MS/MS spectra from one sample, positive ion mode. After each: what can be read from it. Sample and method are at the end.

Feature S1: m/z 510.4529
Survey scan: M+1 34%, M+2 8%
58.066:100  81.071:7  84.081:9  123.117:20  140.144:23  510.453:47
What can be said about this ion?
Small ions: 140.144 C9H18N+, 123.117 C9H15+, 84.081 C5H10N+, 81.071 C6H9+. No confident formula. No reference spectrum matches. It comes off at 5.7 min. Collision energy 27.5.

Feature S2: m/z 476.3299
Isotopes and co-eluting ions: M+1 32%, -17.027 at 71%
291.115:21[C16H20O3P+]  347.178:100[C20H28O3P+]  351.173:4  403.240:22[C24H36O3P+ loss of C4H11N]  407.235:33  463.298:12
Best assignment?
Tentatively bis(2,4-ditert-butylphenyl) hydrogen phosphite, CC(C)(C)c1ccc(OP(O)Oc2ccc(C(C)(C)C)cc2C(C)(C)C)c(C(C)(C)C)c1 (C28H43O3P, [M+NH4]+). Confidence 0.57. It comes off at 5.7 min. Collision energy 27.5.
Ranked candidates for C28H43O3P [M+NH4]+: bis(2,4-ditert-butylphenyl) hydrogen phosphite, CC(C)(C)c1ccc(OP(O)Oc2ccc(C(C)(C)C)cc2C(C)(C)C)c(C(C)(C)C)c1 0.57 | none of these 0.43

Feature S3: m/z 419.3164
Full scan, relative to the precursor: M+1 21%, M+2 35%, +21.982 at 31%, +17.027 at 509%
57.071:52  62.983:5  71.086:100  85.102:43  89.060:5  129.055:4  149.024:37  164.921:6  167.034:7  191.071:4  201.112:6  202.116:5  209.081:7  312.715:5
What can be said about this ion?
Small ions: 149.024 C8H5O3+, 89.060 C4H9O2+, 85.102 C6H13+. Often a marker: 149.024 (phthalate); isomers are possible. No confident formula. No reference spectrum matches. It comes off at 5.7 min. Collision energy 27.5.

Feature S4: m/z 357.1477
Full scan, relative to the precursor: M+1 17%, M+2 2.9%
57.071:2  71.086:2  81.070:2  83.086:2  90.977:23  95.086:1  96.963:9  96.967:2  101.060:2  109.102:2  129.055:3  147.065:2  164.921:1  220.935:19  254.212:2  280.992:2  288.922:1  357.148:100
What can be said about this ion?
Small ions: 129.055 C6H9O3+, 109.102 C8H13+, 101.060 C5H9O2+, 95.086 C7H11+, 83.086 C6H11+, 81.070 C6H9+, 71.086 C5H11+. No confident formula. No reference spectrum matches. It comes off at 5.7 min. Collision energy 27.5.

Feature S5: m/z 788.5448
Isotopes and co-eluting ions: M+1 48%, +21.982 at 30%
86.097:5[C5H12N+]  184.074:100[C5H15NO4P+]
Identity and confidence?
Probably PS 36:2, C42H78NO10P, as [M+H]+. Confidence 0.84. It comes off at 5.7 min. Collision energy 27.5.

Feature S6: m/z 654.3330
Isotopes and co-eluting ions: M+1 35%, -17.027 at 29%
57.071:5[C4H9+]  65.927:5  65.929:6  81.071:5[C6H9+]  83.086:4[C6H11+]  95.086:6[C7H11+]  96.964:5  109.102:4[C8H13+]  311.295:7  337.024:4  381.301:5[C23H41O4+]  393.086:6  525.181:34[C25H35O8P2+]  581.244:100[C29H43O8P2+ loss of C4H11N]  637.307:25[C33H51O8P2+ loss of NH3]
What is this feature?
Best ion formula, uncertain: C33H54NO8P2+. The call may need more than this one scan. Confidence 0.69. It comes off at 5.7 min. Collision energy 27.5.
Ranked candidates for C33H50O8P2 [M+NH4]+: CC(C)(C)c1ccc(OP2(=O)OCC3(CO2)COP(=O)(Oc2ccc(C(C)(C)C)cc2C(C)(C)C)OC3)c(C(C)(C)C)c1 0.34 | none of these 0.66

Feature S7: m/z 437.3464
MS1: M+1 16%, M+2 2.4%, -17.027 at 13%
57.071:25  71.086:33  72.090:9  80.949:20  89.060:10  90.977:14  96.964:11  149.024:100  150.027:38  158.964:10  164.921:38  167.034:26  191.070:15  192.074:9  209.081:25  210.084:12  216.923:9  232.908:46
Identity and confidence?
Tentatively Diisononyl phthalate, CC(C)CCCCCCOC(=O)c1ccccc1C(=O)OCCCCCCC(C)C or a related isomer (C26H42O4, [M+NH4]+). The selected precursor is its M+1 isotope peak. Confidence 0.63. It comes off at 5.8 min. Collision energy 27.5.

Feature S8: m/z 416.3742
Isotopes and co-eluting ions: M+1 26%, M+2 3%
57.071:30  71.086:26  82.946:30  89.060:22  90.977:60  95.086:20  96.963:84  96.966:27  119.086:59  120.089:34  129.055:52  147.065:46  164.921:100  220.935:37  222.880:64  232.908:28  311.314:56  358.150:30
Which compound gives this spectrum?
Best ion formula, uncertain: C24H50NO4+. Some main peaks are unassigned, so the spectrum may be mixed. It comes off at 5.8 min. Collision energy 27.5.

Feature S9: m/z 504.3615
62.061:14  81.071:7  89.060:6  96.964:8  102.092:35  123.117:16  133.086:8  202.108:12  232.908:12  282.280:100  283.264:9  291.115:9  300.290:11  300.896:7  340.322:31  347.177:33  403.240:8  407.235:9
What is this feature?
Small ions: 133.086 C6H13O3+, 123.117 C9H15+, 102.092 C5H12NO+, 89.060 C4H9O2+, 81.071 C6H9+. No confident formula. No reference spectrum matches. The spectrum may be mixed. It comes off at 5.8 min. Collision energy 27.5.

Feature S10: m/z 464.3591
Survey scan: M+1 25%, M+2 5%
57.071:30[C4H9+]  66.093:23  71.086:49[C5H11+]  74.097:44  83.086:20[C6H11+]  85.102:27[C6H13+]  89.060:44  95.086:28[C7H11+]  109.102:24[C8H13+]  121.102:21[C9H13+]  133.086:54  135.117:100[C10H15+]  151.097:20[C6H15O4+]  181.026:44  191.180:27[C14H23+]  195.123:31[C8H19O5+]  239.149:40[C10H23O6+]  447.287:33
Identity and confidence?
Best ion formula, uncertain: C24H50NO7+. The call may need more than this one scan. Confidence 0.81. It comes off at 5.8 min. Collision energy 27.5.

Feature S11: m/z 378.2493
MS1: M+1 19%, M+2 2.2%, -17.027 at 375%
57.071:6[C4H9+ from *CCCC]  89.060:4[C4H9O2+]  96.964:6  129.019:80[C5H5O4+]  157.014:10[C6H5O5+]  164.921:6  185.081:100[C9H13O4+]  224.877:4  245.139:16[C12H21O5+ from *C(O)(CC(=O)OCCCC)C(=O)OCCCC]  259.154:6[C13H23O5+]
Which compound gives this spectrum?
[M+NH4]+ of C18H32O7, probably Tributyl citrate, CCCCOC(=O)CC(O)(CC(=O)OCCCC)C(=O)OCCCC. Confidence 0.73. It comes off at 5.8 min. Collision energy 27.5.
Ranked candidates for C18H32O7 [M+NH4]+: Tributyl citrate, CCCCOC(=O)CC(O)(CC(=O)OCCCC)C(=O)OCCCC 0.73 | tris(2-methylpropyl) 2-hydroxypropane-1,2,3-tricarboxylate, CC(C)COC(=O)CC(O)(CC(=O)OCC(C)C)C(=O)OCC(C)C 0.05 | dibutyl 2-(1-butylperoxyethenyl)-2-hydroxybutanedioate, C=C(OOCCCC)C(O)(CC(=O)OCCCC)C(=O)OCCCC 0.03 | none of these 0.19

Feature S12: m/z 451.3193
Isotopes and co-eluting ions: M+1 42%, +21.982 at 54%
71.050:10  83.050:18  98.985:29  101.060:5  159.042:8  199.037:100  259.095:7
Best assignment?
Ranked ion formulas (unconfirmed): C23H48O6P+ (83% of fragment height). If right, neutral C23H47O6P, [M+H]+. Under C23H48O6P+: peaks explained: 199.037 C5H12O6P+, 159.042 C3H12O5P+, 101.060 C5H9O2+, 98.985 H4O4P+, 83.050 C5H7O+, 71.050 C4H7O+. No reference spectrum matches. It comes off at 5.8 min. Collision energy 27.5.

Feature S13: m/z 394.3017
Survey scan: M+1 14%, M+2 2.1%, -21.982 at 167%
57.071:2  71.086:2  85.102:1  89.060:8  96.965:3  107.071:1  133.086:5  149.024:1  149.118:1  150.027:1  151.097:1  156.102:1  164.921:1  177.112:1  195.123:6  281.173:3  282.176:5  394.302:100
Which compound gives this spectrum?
Tentatively Di(2-ethylhexyl) adipate, CCCCC(CC)COC(=O)CCCCC(=O)OCC(CC)CCCC (C22H42O4, [M+Na]+). Likely class: Fatty Acyls. The selected precursor is its M+1 isotope peak. Confidence 0.63. It comes off at 5.8 min. Collision energy 27.5.

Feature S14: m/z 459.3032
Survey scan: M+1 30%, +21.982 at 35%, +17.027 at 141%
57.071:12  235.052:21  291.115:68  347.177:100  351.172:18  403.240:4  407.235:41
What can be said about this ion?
Best ion formula, uncertain: C28H44O3P+. It comes off at 5.8 min. Collision energy 27.5.

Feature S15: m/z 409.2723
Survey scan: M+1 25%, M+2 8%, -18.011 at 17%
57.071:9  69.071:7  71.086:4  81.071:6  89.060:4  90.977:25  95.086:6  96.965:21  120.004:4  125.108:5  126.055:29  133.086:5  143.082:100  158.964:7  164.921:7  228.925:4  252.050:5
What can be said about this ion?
The ion is C22H42KO4+. This ion alone may not settle the call. Some main peaks are unassigned, so the spectrum may be mixed. It comes off at 5.8 min. Collision energy 27.5.

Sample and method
Organism: Homo sapiens
Mass spectrometer: Thermo Q Exactive Orbitrap
This injection: extract: acetonitrile phase (polar lipids); material: adipose tissue; clinical group: healthy; extraction phase: ACN; sample source: Abdominal WAT; chromatography: Reversed phase; Thermo Accucore C18 (150 x 2.1mm,2.6um)
Data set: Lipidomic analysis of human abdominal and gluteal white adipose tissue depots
